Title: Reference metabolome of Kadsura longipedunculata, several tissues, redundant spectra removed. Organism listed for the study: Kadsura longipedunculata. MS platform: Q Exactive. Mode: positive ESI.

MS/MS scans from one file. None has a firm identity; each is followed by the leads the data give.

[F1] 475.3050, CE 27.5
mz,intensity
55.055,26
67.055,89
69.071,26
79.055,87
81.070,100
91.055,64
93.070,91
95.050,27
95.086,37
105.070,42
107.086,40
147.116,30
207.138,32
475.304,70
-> Tentative composition C28H43O6+. Confidence 0.59.
Annotated peaks: 55.055 C4H7+; 67.055 C5H7+; 69.071 C5H9+; 79.055 C6H7+; 81.070 C6H9+; 91.055 C7H7+; 93.070 C7H9+; 95.050 C6H7O+; 95.086 C7H11+; 105.070 C8H9+; 107.086 C8H11+; 147.116 C11H15+; 207.138 C13H19O2+; 475.304 precursor

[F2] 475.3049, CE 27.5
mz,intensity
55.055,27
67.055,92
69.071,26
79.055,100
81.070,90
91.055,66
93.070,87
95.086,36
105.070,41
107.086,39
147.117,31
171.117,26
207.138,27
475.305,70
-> Tentative composition C28H43O6+. Confidence 0.59.
Annotated peaks: 55.055 C4H7+; 67.055 C5H7+; 69.071 C5H9+; 79.055 C6H7+; 81.070 C6H9+; 91.055 C7H7+; 93.070 C7H9+; 95.086 C7H11+; 105.070 C8H9+; 107.086 C8H11+; 147.117 C11H15+; 171.117 C13H15+; 207.138 C13H19O2+; 475.305 precursor

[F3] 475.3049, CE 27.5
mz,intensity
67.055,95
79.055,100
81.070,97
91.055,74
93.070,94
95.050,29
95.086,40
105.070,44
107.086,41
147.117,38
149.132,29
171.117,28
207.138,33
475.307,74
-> Tentative composition C28H43O6+. Confidence 0.59.
Annotated peaks: 67.055 C5H7+; 79.055 C6H7+; 81.070 C6H9+; 91.055 C7H7+; 93.070 C7H9+; 95.050 C6H7O+; 95.086 C7H11+; 105.070 C8H9+; 107.086 C8H11+; 147.117 C11H15+; 149.132 C11H17+; 171.117 C13H15+; 207.138 C13H19O2+; 475.307 precursor

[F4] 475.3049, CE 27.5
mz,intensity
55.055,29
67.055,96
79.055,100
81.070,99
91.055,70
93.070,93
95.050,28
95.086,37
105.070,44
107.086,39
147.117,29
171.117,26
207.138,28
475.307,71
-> Tentative composition C28H43O6+. Confidence 0.59.
Annotated peaks: 55.055 C4H7+; 67.055 C5H7+; 79.055 C6H7+; 81.070 C6H9+; 91.055 C7H7+; 93.070 C7H9+; 95.050 C6H7O+; 95.086 C7H11+; 105.070 C8H9+; 107.086 C8H11+; 147.117 C11H15+; 171.117 C13H15+; 207.138 C13H19O2+; 475.307 precursor

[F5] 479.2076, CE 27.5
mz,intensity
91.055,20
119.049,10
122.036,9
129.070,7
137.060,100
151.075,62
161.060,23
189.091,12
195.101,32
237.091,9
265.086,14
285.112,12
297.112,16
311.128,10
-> Tentative composition C28H31O7+. Confidence 0.81.
Annotated peaks: 91.055 C7H7+; 119.049 C8H7O+; 129.070 C10H9+; 137.060 C8H9O2+; 151.075 C9H11O2+; 161.060 C10H9O2+; 189.091 C12H13O2+; 195.101 C11H15O3+; 237.091 C16H13O2+; 265.086 C17H13O3+; 285.112 C17H17O4+; 297.112 C18H17O4+; 311.128 C19H19O4+

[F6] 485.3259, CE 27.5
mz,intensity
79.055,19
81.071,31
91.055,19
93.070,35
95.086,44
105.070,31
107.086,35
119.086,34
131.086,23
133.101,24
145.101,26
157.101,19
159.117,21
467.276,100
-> The ion is C30H45O5+. Confidence 1.00.
Chance of each structure: 0.06 C=C(C)C1CCC(C)(O)C1C=CC(C)=CC1CC23C(=C(C)C=O)CCC(C)(O)C2CCCOC3O1 as [M+H]+; 0.04 Cucurbitacin IIb, CC(C)(O)CCC(=O)C(C)(O)C1C(O)CC2(C)C3CC=C4C(CC(O)C(O)C4(C)C)C3(C)C(=O)CC12C as [M+H-2H2O]+; 0.90 not listed
Annotated peaks: 79.055 C6H7+; 81.071 C6H9+; 91.055 C7H7+; 93.070 C7H9+; 95.086 C7H11+; 105.070 C8H9+; 107.086 C8H11+; 119.086 C9H11+; 131.086 C10H11+; 133.101 C10H13+; 145.101 C11H13+; 157.101 C12H13+; 159.117 C12H15+

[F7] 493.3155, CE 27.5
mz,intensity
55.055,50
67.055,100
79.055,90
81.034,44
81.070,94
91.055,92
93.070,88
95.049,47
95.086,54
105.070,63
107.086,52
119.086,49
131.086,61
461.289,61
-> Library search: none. No formula scored well. Losses from the precursor: CH4O to 461.289. By mass alone: 131.086 C10H11+, 119.086 C9H11+, 107.086 C8H11+, 105.070 C8H9+, 95.086 C7H11+, 95.049 C6H7O+, 93.070 C7H9+, 91.055 C7H7+, 81.070 C6H9+, 81.034 C5H5O+. Possible markers: 91.055 (benzyl or tropylium).

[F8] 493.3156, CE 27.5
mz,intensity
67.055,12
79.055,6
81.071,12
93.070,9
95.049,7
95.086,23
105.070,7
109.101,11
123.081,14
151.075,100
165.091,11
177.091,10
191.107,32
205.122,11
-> Likely formula C28H44O7 ([M+H]+, ion C28H45O7+). Class: Prenol lipids. Confidence 0.84.
Annotated peaks: 67.055 C5H7+; 79.055 C6H7+; 81.071 C6H9+; 93.070 C7H9+; 95.049 C6H7O+; 95.086 C7H11+; 105.070 C8H9+; 109.101 C8H13+; 123.081 C8H11O+; 151.075 C9H11O2+; 165.091 C10H13O2+; 177.091 C11H13O2+; 191.107 C12H15O2+; 205.122 C13H17O2+

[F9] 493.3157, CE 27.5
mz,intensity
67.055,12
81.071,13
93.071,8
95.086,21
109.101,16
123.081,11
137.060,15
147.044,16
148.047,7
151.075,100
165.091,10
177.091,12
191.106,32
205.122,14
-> Likely formula C28H44O7 ([M+H]+, ion C28H45O7+). Class: Prenol lipids. Confidence 0.81.
Annotated peaks: 67.055 C5H7+; 81.071 C6H9+; 93.071 C7H9+; 95.086 C7H11+; 109.101 C8H13+; 123.081 C8H11O+; 137.060 C8H9O2+; 147.044 C9H7O2+; 151.075 C9H11O2+; 165.091 C10H13O2+; 177.091 C11H13O2+; 191.106 C12H15O2+; 205.122 C13H17O2+

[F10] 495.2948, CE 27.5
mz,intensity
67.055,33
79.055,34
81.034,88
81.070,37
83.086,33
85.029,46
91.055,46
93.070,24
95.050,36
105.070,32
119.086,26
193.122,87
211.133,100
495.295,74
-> Tentative composition C27H43O8+. Confidence 0.83.
Annotated peaks: 67.055 C5H7+; 79.055 C6H7+; 81.034 C5H5O+; 81.070 C6H9+; 83.086 C6H11+; 85.029 C4H5O2+; 91.055 C7H7+; 93.070 C7H9+; 95.050 C6H7O+; 105.070 C8H9+; 119.086 C9H11+; 193.122 C12H17O2+; 211.133 C12H19O3+; 495.295 precursor

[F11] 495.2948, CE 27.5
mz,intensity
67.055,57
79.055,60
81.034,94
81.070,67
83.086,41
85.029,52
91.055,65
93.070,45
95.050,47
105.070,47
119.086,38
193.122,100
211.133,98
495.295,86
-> Tentative composition C27H43O8+. Confidence 0.83.
Annotated peaks: 67.055 C5H7+; 79.055 C6H7+; 81.034 C5H5O+; 81.070 C6H9+; 83.086 C6H11+; 85.029 C4H5O2+; 91.055 C7H7+; 93.070 C7H9+; 95.050 C6H7O+; 105.070 C8H9+; 119.086 C9H11+; 193.122 C12H17O2+; 211.133 C12H19O3+; 495.295 precursor

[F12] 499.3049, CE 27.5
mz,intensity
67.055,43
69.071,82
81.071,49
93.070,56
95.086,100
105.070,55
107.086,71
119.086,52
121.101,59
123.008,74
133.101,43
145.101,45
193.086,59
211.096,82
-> Tentative composition C30H43O6+. Confidence 0.88.
Annotated peaks: 67.055 C5H7+; 69.071 C5H9+; 81.071 C6H9+; 93.070 C7H9+; 95.086 C7H11+; 105.070 C8H9+; 107.086 C8H11+; 119.086 C9H11+; 121.101 C9H13+; 133.101 C10H13+; 145.101 C11H13+; 193.086 C11H13O3+; 211.096 C11H15O4+

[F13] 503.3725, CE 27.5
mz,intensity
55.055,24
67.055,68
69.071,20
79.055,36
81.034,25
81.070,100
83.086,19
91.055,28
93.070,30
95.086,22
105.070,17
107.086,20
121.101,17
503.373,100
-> Tentative composition C31H51O5+. Confidence 0.77.
Annotated peaks: 55.055 C4H7+; 67.055 C5H7+; 69.071 C5H9+; 79.055 C6H7+; 81.034 C5H5O+; 81.070 C6H9+; 83.086 C6H11+; 91.055 C7H7+; 93.070 C7H9+; 95.086 C7H11+; 105.070 C8H9+; 107.086 C8H11+; 121.101 C9H13+; 503.373 precursor

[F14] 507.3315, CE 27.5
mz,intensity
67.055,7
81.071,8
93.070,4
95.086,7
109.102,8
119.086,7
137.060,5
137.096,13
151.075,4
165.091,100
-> Tentative composition C29H47O7+. Class: Prenol lipids. Confidence 0.87.
Annotated peaks: 67.055 C5H7+; 81.071 C6H9+; 93.070 C7H9+; 95.086 C7H11+; 109.102 C8H13+; 119.086 C9H11+; 137.060 C8H9O2+; 137.096 C9H13O+; 151.075 C9H11O2+; 165.091 C10H13O2+

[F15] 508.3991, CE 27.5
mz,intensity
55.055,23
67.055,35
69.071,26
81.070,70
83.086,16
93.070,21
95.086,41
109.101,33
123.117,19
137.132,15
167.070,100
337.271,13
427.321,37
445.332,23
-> Likely formula C30H50O5 ([M+NH4]+, ion C30H54NO5+). Confidence 0.81.
Annotated peaks: 55.055 C4H7+; 67.055 C5H7+; 69.071 C5H9+; 81.070 C6H9+; 83.086 C6H11+; 93.070 C7H9+; 95.086 C7H11+; 109.101 C8H13+; 123.117 C9H15+; 137.132 C10H17+; 167.070 C9H11O3+; 427.321 C28H43O3+; 445.332 C28H45O4+

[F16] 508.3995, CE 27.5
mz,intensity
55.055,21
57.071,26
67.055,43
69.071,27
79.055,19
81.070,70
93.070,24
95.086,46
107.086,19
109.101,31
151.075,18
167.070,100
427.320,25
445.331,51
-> Likely formula C30H50O5 ([M+NH4]+, ion C30H54NO5+). Confidence 0.81.
Annotated peaks: 55.055 C4H7+; 57.071 C4H9+; 67.055 C5H7+; 69.071 C5H9+; 79.055 C6H7+; 81.070 C6H9+; 93.070 C7H9+; 95.086 C7H11+; 107.086 C8H11+; 109.101 C8H13+; 151.075 C9H11O2+; 167.070 C9H11O3+; 427.320 C28H43O3+; 445.331 C28H45O4+

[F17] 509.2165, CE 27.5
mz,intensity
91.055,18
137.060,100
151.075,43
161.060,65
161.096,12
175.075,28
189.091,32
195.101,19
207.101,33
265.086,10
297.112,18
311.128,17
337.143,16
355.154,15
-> Likely formula C29H32O8 ([M+H]+, ion C29H33O8+). Confidence 0.83.
Annotated peaks: 91.055 C7H7+; 137.060 C8H9O2+; 151.075 C9H11O2+; 161.060 C10H9O2+; 161.096 C11H13O+; 175.075 C11H11O2+; 189.091 C12H13O2+; 195.101 C11H15O3+; 207.101 C12H15O3+; 265.086 C17H13O3+; 297.112 C18H17O4+; 311.128 C19H19O4+; 337.143 C21H21O4+; 355.154 C21H23O5+

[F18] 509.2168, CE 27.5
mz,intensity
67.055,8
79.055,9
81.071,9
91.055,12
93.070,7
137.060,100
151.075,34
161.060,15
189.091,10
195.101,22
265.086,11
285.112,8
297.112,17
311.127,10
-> Tentative composition C29H33O8+. Confidence 0.81.
Annotated peaks: 67.055 C5H7+; 79.055 C6H7+; 81.071 C6H9+; 91.055 C7H7+; 93.070 C7H9+; 137.060 C8H9O2+; 151.075 C9H11O2+; 161.060 C10H9O2+; 189.091 C12H13O2+; 195.101 C11H15O3+; 265.086 C17H13O3+; 285.112 C17H17O4+; 297.112 C18H17O4+; 311.127 C19H19O4+

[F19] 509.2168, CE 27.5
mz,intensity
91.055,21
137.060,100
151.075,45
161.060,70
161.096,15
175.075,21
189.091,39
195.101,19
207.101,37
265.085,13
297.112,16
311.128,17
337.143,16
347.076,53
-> Likely formula C29H32O8 ([M+H]+, ion C29H33O8+). Confidence 0.82.
Annotated peaks: 91.055 C7H7+; 137.060 C8H9O2+; 151.075 C9H11O2+; 161.060 C10H9O2+; 161.096 C11H13O+; 175.075 C11H11O2+; 189.091 C12H13O2+; 195.101 C11H15O3+; 207.101 C12H15O3+; 265.085 C17H13O3+; 297.112 C18H17O4+; 311.128 C19H19O4+; 337.143 C21H21O4+; 347.076 C17H15O8+

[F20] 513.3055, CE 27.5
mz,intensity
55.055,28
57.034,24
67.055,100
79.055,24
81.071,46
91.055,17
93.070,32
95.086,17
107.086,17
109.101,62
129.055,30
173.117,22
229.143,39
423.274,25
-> Likely formula C27H44O9 ([M+H]+, ion C27H45O9+). Confidence 0.81.
Annotated peaks: 55.055 C4H7+; 57.034 C3H5O+; 67.055 C5H7+; 79.055 C6H7+; 81.071 C6H9+; 91.055 C7H7+; 93.070 C7H9+; 95.086 C7H11+; 107.086 C8H11+; 109.101 C8H13+; 129.055 C6H9O3+; 173.117 C9H17O3+; 229.143 C12H21O4+; 423.274 C24H39O6+

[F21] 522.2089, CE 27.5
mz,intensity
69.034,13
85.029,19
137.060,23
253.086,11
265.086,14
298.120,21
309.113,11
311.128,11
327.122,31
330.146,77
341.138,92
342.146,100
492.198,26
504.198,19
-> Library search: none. Candidate ion formulas, none certain: C22H37NO11P+, score 0.70; C27H33NNaO8+, score 0.22. If C22H37NO11P+: peaks explained: 504.198 C22H35NO10P+, 492.198 C21H35NO10P+, 342.146 C16H25NO5P+, 341.138 C20H21O5+, 330.146 C15H25NO5P+, 327.122 C19H19O5+, 311.128 C19H19O4+, 309.113 C19H17O4+, 298.120 C14H21NO4P+, 265.086 C17H13O3+, 253.086 C16H13O3+, 137.060 C8H9O2+, 85.029 C4H5O2+, 69.034 C4H5O+. Losses from the precursor: H2O to 504.198, CH2O to 492.198, C6H12O6 to 342.146.

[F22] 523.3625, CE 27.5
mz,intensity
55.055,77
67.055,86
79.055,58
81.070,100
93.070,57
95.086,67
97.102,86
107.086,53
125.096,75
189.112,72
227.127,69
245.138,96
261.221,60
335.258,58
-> Tentative composition C30H51O7+.
Annotated peaks: 55.055 C4H7+; 67.055 C5H7+; 79.055 C6H7+; 81.070 C6H9+; 93.070 C7H9+; 95.086 C7H11+; 97.102 C7H13+; 107.086 C8H11+; 125.096 C8H13O+; 189.112 C9H17O4+; 227.127 C12H19O4+; 245.138 C12H21O5+; 261.221 C18H29O+; 335.258 C21H35O3+

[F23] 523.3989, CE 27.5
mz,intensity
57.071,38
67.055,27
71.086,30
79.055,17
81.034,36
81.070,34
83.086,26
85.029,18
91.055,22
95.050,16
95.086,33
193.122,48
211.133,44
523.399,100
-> Tentative composition C31H55O6+. Confidence 0.81.
Annotated peaks: 57.071 C4H9+; 67.055 C5H7+; 71.086 C5H11+; 79.055 C6H7+; 81.034 C5H5O+; 81.070 C6H9+; 83.086 C6H11+; 85.029 C4H5O2+; 91.055 C7H7+; 95.050 C6H7O+; 95.086 C7H11+; 193.122 C12H17O2+; 211.133 C12H19O3+; 523.399 precursor

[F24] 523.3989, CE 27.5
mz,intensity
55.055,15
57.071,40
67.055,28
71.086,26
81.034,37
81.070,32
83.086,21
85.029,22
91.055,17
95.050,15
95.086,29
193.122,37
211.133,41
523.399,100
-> Tentative composition C31H55O6+. Confidence 0.81.
Annotated peaks: 55.055 C4H7+; 57.071 C4H9+; 67.055 C5H7+; 71.086 C5H11+; 81.034 C5H5O+; 81.070 C6H9+; 83.086 C6H11+; 85.029 C4H5O2+; 91.055 C7H7+; 95.050 C6H7O+; 95.086 C7H11+; 193.122 C12H17O2+; 211.133 C12H19O3+; 523.399 precursor

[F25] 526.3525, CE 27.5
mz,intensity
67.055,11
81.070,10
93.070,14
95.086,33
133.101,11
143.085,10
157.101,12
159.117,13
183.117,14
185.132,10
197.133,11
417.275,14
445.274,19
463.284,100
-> Likely formula C32H44O5 ([M+NH4]+, ion C32H48NO5+). Confidence 0.82.
Annotated peaks: 67.055 C5H7+; 81.070 C6H9+; 93.070 C7H9+; 95.086 C7H11+; 133.101 C10H13+; 143.085 C11H11+; 157.101 C12H13+; 159.117 C12H15+; 183.117 C14H15+; 185.132 C14H17+; 197.133 C15H17+; 445.274 C30H37O3+; 463.284 C30H39O4+

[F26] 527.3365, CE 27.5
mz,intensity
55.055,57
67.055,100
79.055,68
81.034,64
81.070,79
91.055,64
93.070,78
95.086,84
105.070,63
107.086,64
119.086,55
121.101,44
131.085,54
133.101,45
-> Tentative composition C32H47O6+. Confidence 0.63.
Annotated peaks: 55.055 C4H7+; 67.055 C5H7+; 79.055 C6H7+; 81.034 C5H5O+; 81.070 C6H9+; 91.055 C7H7+; 93.070 C7H9+; 95.086 C7H11+; 105.070 C8H9+; 107.086 C8H11+; 119.086 C9H11+; 121.101 C9H13+; 131.085 C10H11+; 133.101 C10H13+

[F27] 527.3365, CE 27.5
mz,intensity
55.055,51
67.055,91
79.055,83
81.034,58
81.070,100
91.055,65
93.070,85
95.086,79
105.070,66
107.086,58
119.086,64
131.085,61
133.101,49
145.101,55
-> Tentative composition C32H47O6+. Confidence 0.63.
Annotated peaks: 55.055 C4H7+; 67.055 C5H7+; 79.055 C6H7+; 81.034 C5H5O+; 81.070 C6H9+; 91.055 C7H7+; 93.070 C7H9+; 95.086 C7H11+; 105.070 C8H9+; 107.086 C8H11+; 119.086 C9H11+; 131.085 C10H11+; 133.101 C10H13+; 145.101 C11H13+

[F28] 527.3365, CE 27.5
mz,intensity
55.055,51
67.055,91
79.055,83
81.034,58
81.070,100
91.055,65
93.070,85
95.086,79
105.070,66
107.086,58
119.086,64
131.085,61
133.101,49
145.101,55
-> Tentative composition C32H47O6+. Confidence 0.63.
Annotated peaks: 55.055 C4H7+; 67.055 C5H7+; 79.055 C6H7+; 81.034 C5H5O+; 81.070 C6H9+; 91.055 C7H7+; 93.070 C7H9+; 95.086 C7H11+; 105.070 C8H9+; 107.086 C8H11+; 119.086 C9H11+; 131.085 C10H11+; 133.101 C10H13+; 145.101 C11H13+

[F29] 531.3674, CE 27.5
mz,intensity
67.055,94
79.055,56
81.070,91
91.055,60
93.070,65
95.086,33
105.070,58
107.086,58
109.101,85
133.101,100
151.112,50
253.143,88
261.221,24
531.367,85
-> Likely formula C32H50O6 ([M+H]+, ion C32H51O6+). Confidence 0.76.
Annotated peaks: 67.055 C5H7+; 79.055 C6H7+; 81.070 C6H9+; 91.055 C7H7+; 93.070 C7H9+; 95.086 C7H11+; 105.070 C8H9+; 107.086 C8H11+; 109.101 C8H13+; 133.101 C10H13+; 151.112 C10H15O+; 253.143 C14H21O4+; 261.221 C18H29O+; 531.367 precursor
